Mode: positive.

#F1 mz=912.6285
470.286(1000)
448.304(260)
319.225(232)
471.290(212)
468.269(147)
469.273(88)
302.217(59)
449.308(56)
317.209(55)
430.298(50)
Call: Best ion formula, uncertain: C52H86N3O10+. This ion alone may not settle the call. Estimated probability 0.68. Elutes at 11.6 min.

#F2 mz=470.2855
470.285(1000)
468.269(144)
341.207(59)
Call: Best ion formula, uncertain: C21H45NO8P+. This ion alone may not settle the call. Elutes at 11.7 min.

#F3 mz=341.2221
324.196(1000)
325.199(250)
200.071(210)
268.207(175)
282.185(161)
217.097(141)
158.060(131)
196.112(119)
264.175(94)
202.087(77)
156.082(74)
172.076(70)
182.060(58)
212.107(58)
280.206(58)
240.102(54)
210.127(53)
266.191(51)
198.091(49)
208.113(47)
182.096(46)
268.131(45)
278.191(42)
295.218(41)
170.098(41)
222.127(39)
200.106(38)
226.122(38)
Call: Likely calcium adduct ion: CaC17H35NO3+. Estimated probability 0.53. Elutes at 9.6 min.

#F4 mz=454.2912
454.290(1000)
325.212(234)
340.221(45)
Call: [M+Na]+ of C26H41NO4; probably Pellasoren A, CCC=C(OC)C(=O)NC(C)C=C(C)C=C(C)C=CCC(C)C1OC(=O)C(C)CC1C or a near isomer. A better scan would help confirm this. Estimated probability 0.80. Elutes at 13.6 min.
Peaks:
  454.290 C26H41NNaO4+ precursor
  325.212 C20H30NaO2+
Ranked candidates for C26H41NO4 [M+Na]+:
  Pellasoren A, CCC=C(OC)C(=O)NC(C)C=C(C)C=C(C)C=CCC(C)C1OC(=O)C(C)CC1C 0.27
  CC(=O)C1CCC2C3CCC4CC(O)C(N5CCOC(C)C5)CC4(C)C3C(=O)CC12C 0.08
  other 0.65

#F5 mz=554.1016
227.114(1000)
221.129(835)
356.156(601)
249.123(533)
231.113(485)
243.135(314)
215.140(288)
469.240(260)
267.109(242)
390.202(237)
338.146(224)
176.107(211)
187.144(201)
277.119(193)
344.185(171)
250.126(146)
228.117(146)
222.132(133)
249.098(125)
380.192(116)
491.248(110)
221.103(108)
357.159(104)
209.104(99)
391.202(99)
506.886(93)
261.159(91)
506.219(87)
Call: Formula: undetermined. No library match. Elutes at 6.2 min.

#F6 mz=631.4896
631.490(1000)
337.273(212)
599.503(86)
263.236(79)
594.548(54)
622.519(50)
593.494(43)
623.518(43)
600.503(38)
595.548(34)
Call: Ranked ion formulas (unconfirmed): C39H67O6+ (45% of fragment height). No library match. Elutes at 19.1 min.

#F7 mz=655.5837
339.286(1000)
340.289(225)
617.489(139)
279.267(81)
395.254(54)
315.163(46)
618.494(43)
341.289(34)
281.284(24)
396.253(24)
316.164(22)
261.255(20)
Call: Best ion formula, uncertain: C38H80NaO6+. A better scan would help confirm this. Estimated probability 0.89. Elutes at 16.7 min.
Peaks:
  339.286 C19H40NaO3+

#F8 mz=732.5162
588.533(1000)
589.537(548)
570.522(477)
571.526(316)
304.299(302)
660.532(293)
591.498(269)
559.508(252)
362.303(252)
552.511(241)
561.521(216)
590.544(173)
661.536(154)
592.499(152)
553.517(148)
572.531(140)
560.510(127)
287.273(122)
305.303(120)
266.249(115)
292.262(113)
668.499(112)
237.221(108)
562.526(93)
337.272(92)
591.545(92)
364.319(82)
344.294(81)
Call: Mass differences fit CH2O2 + H2O to 668.499, C2H8NO4P to 591.498. Ranked ion formulas (unconfirmed): C39H75NO9P+ (93% of fragment height). The first would be C39H74NO9P as [M+H]+. If C39H75NO9P+: assigned ions: 668.499 C38H71NO6P+, 660.532 C37H75NO6P+, 591.498 C37H67O5+, 589.537 C35H73O6+, 588.533 C38H70NO3+, 571.526 C35H71O5+, 570.522 C38H68NO2+, 561.521 C37H69O3+, 559.508 C37H67O3+, 553.517 C35H69O4+, 552.511 C38H66NO+, 364.319 C23H42NO2+, 362.303 C23H40NO2+, 344.294 C23H38NO+, 337.272 C21H37O3+, 304.299 C21H38N+, 292.262 C19H34NO+, 287.273 C21H35+, 266.249 C17H32NO+, 237.221 C16H29O+. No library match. Elutes at 16.5 min.

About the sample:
Species: Sorangium cellulosum
Mass spectrometer: maXis 4G
Medium: A medium
Strain: So ce38
Extract: culture extract
Method: SPL-MS2
Data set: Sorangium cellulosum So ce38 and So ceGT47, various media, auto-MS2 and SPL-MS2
